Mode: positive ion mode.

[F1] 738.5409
[146.9816|15%, 184.0729|100% "C5H15NO4P+", 185.0894|8%, 330.2661|8%, 361.2725|36% "C23H37O3+", 362.2715|10%, 378.2757|26% "C19H41NO4P+", 599.5248|9%, 681.4853|10% "C39H70O7P+ loss of C3H7N", 683.4928|22%]
Call: Likely the lipid PC O-34:5 (C42H76NO7P, [M+H]+). Eluted at 10.4 min.

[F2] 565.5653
[104.1054|10%, 184.0720|19%, 281.2937|15% "C18H37N2+", 282.2780|90% "C18H36NO+", 283.2834|29%, 299.3056|18% "C18H39N2O+", 309.3257|13% "C20H41N2+", 310.3100|100% "C20H40NO+", 311.3108|22%, 327.3332|21%]
Call: Tentatively N-[2-(hexadecanoylamino)ethyl]octadecanamide, CCCCCCCCCCCCCCCCCC(=O)NCCNC(=O)CCCCCCCCCCCCCCC or a related isomer (C36H72N2O2, [M+H]+). A better scan would help confirm this. Eluted at 10.4 min.
Chance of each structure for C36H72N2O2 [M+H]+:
  69% N-[2-(hexadecanoylamino)ethyl]octadecanamide, CCCCCCCCCCCCCCCCCC(=O)NCCNC(=O)CCCCCCCCCCCCCCC
  31% none of these

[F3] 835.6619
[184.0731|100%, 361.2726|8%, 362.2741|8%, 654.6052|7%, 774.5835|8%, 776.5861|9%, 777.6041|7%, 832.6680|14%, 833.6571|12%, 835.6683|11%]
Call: Composition C47H93N2NaO6P+; not identified further. Class: Sphingolipids. A better scan would help confirm this. Eluted at 10.4 min.

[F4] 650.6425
[252.2673|8% "C17H34N+", 264.2671|100% "C18H34N+", 265.2735|14%, 266.2814|10%, 282.2843|24%, 284.2924|22%, 401.0715|8%, 614.6295|7%, 632.6293|37%, 633.6411|12%]
Call: A weak lead: Cer 42:1;O2, C42H83NO3, [M+H]+. A better scan would help confirm this. Eluted at 10.4 min.

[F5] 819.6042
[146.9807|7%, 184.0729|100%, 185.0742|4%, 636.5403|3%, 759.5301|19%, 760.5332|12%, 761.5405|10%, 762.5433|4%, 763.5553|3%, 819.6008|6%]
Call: Likely the lipid PC O-40:7 (C48H84NO7P, [M+H]+). The selected precursor is its M+1 isotope peak. Eluted at 10.4 min.

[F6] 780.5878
[95.0868|6%, 184.0728|100% "C5H15NO4P+", 185.0785|9%, 361.2742|17% "C23H37O3+", 362.2786|8%, 363.2840|5%, 387.2897|11% "C25H39O3+", 389.3032|27% "C25H41O3+", 639.5687|6% "C43H75O3+", 641.5980|6%]
Call: Tentative composition C45H83NO7P+. Class: Glycerophospholipids. Eluted at 10.5 min.

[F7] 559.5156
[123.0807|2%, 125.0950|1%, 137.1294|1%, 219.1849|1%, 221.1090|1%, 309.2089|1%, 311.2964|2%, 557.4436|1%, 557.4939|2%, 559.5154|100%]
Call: Composition C34H68N2NaO2+; not identified further. This ion alone may not settle the call. Eluted at 10.6 min.

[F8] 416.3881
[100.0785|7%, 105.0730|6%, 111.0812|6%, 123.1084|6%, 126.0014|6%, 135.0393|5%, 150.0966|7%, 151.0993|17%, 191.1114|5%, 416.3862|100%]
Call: Tentative composition C28H50NO+. Eluted at 10.7 min.

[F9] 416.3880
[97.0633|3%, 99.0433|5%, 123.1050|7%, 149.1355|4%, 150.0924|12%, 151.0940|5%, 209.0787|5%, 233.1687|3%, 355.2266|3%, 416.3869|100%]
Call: Tentative composition C28H50NO+. A better scan would help confirm this. Eluted at 10.7 min.

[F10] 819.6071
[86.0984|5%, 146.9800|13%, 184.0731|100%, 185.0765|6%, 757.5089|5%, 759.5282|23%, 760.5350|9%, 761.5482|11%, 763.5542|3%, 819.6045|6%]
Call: A weak lead: PC O-40:7, C48H84NO7P, [M+H]+. The selected precursor is its M+1 isotope peak. Eluted at 10.7 min.

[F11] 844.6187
[146.9844|7% "C4H4O4P+", 184.0720|100% "C9H12O4+•", 661.5632|8%, 785.5533|38%, 786.5391|16% "C46H77NO7P+ loss of C4H10", 787.5541|11%, 788.5703|13%, 789.5602|11%, 789.6031|6%, 844.6178|26% "C50H87NO7P+ (precursor)"]
Call: A weak lead: PC 42:6, C50H88NO8P, [M+H-H2O]+. Eluted at 10.8 min.

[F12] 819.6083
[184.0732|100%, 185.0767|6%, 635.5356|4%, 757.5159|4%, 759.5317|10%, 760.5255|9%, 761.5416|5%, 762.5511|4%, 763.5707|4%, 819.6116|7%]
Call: Likely the lipid PC O-40:7 (C48H84NO7P, [M+H]+). The selected precursor is its M+1 isotope peak. Eluted at 11.0 min.

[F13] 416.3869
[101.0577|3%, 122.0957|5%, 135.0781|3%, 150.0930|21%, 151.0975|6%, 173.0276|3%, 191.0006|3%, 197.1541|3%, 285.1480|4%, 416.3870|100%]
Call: Tentative composition C28H50NO+. Eluted at 11.0 min.

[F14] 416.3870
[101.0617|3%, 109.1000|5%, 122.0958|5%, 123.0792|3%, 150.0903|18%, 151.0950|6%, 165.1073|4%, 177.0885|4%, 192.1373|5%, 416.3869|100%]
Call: Tentative composition C28H50NO+. A better scan would help confirm this. Eluted at 11.1 min.

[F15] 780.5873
[184.0732|100% "C5H15NO4P+", 185.0772|13%, 186.0790|6%, 337.2703|9%, 339.2899|6% "C21H39O3+", 355.0675|11%, 361.2765|10%, 388.2945|6%, 389.3054|12% "C25H41O3+", 776.6375|8%]
Call: Tentative composition C45H83NO7P+. Class: Glycerophospholipids. Eluted at 11.1 min.

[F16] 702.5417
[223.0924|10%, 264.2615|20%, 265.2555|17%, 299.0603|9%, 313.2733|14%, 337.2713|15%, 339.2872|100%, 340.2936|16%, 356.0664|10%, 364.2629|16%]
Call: Composition C39H77NO7P+; not identified further. Eluted at 11.1 min.

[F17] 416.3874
[79.0577|5%, 95.0838|5%, 111.0418|4%, 121.1011|8% "C9H13+", 122.0970|14% "C8H12N+", 150.0916|38% "C9H12NO+", 151.0974|8%, 209.0751|4%, 322.3063|4%, 416.3870|100% "C28H50NO+ (precursor)"]
Call: Tentative composition C28H50NO+. Eluted at 11.2 min.
Chance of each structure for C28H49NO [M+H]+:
  8% Cc1c(N)cc2c(c1C)OC(C)(CCCC(C)CCCC(C)CCCC(C)C)CC2
  5% Cc1cc(N)c(C)c2c1OC(C)(CCCC(C)CCCC(C)CCCC(C)C)CC2
  5% CC(C)CCCC(C)C1CCC2C3C(C)CC4N(C)C(=O)CCC4(C)C3CCC12C
  82% none of these

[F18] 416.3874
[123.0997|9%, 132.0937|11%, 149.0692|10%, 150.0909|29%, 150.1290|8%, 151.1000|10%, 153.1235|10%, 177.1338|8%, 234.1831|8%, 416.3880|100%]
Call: Tentative composition C28H50NO+. Eluted at 11.2 min.

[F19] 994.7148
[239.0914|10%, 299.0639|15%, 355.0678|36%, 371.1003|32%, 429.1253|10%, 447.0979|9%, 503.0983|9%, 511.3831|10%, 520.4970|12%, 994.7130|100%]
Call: Composition C54H101NNaO13+; not identified further. This ion alone may not settle the call. Eluted at 11.3 min.

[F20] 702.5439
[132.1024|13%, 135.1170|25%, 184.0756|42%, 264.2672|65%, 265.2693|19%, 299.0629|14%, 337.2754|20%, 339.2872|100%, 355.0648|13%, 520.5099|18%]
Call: Composition C39H77NO7P+; not identified further. A better scan would help confirm this. Eluted at 11.3 min.

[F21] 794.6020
[146.9820|8%, 184.0728|100% "C5H15NO4P+", 185.0762|5%, 589.5531|4% "C39H73O3+", 733.5095|3%, 735.5261|17%, 736.5284|6%, 737.5432|8%, 738.5476|4%, 794.5995|16% "C46H85NO7P+ (precursor)"]
Call: Likely the lipid PC O-38:5 (C46H84NO7P, [M+H]+). A better scan would help confirm this. Eluted at 11.4 min.

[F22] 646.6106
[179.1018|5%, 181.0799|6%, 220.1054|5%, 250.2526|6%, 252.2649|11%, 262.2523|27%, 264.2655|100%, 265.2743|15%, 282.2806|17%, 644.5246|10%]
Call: Tentative composition C42H80NO3+. Much of the strong signal is not assigned to this ion. Eluted at 11.5 min.

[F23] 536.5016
[236.2376|5% "C16H30N+", 250.2540|11%, 251.2505|4%, 262.2525|100% "C18H32N+", 263.2545|28%, 264.2657|5%, 280.2612|20%, 282.2762|12%, 299.0622|6%, 475.2922|5%]
Call: A weak lead: Cer 34:2;O2, C34H65NO3, [M+H]+. A better scan would help confirm this. Eluted at 11.5 min.

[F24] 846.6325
[146.9809|6%, 184.0719|100% "C9H12O4+•", 355.0671|10%, 359.0243|4%, 429.0898|4%, 785.5473|7%, 787.5486|7%, 789.5698|9%, 844.6182|6%, 846.6248|17%]
Call: Tentative composition C50H89NO7P+. Class: Glycerophospholipids. A better scan would help confirm this. Eluted at 11.6 min.

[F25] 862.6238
[184.0704|13%, 264.2672|57% "C18H34N+", 502.4960|18% "C34H64NO+", 520.5061|100% "C34H66NO2+", 521.5092|32%, 522.5248|31% "C34H68NO2+", 540.5318|57%, 541.5381|23%, 844.6131|18% "C46H86NO12+ loss of H2O", 845.6141|16%]
Call: A weak lead: Hex2Cer 34:1;O2, C46H87NO13, [M+H]+. Eluted at 11.6 min.

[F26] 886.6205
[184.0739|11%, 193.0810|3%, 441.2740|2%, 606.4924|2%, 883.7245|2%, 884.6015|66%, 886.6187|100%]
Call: Composition C46H89NNaO13+; not identified further. This ion alone may not settle the call. Eluted at 11.7 min.

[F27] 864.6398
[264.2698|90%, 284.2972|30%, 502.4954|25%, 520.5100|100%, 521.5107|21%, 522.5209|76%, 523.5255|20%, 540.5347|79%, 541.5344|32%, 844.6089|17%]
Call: Composition C46H90NO13+; not identified further. A better scan would help confirm this. Eluted at 11.7 min.

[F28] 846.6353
[146.9808|11% "C2H5NaO4P+", 184.0734|100%, 299.0609|5%, 785.5436|10%, 787.5551|9%, 789.5675|9%, 790.5764|5%, 791.6015|5%, 844.6141|10%, 846.6337|13% "C48H90NNaO7P+ (precursor)"]
Call: Tentative composition C48H90NNaO7P+. This ion alone may not settle the call. Eluted at 11.7 min.

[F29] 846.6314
[146.9838|8% "C4H4O4P+", 184.0722|100%, 185.0775|7%, 355.0636|7%, 371.0999|7%, 785.5366|7%, 786.5613|7%, 787.5555|18%, 789.5717|21%, 846.6397|26% "C48H90NNaO7P+ (precursor)"]
Call: Tentative composition C48H90NNaO7P+. This ion alone may not settle the call. Eluted at 11.7 min.

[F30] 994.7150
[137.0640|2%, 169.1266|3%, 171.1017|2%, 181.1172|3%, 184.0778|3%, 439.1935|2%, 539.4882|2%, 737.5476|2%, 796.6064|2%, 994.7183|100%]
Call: Composition C54H101NNaO13+; not identified further. This ion alone may not settle the call. Eluted at 12.0 min.

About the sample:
Species: Homo sapiens
Instrument: maXis
Preparation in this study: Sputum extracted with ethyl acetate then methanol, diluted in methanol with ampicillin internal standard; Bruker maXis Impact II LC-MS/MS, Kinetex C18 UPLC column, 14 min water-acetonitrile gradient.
Clinical group: cystic fibrosis
Extract: ethyl acetate and methanol
Method: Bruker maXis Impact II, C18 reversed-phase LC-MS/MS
Material: sputum
Title: Longitudinal CF Sputum Samples
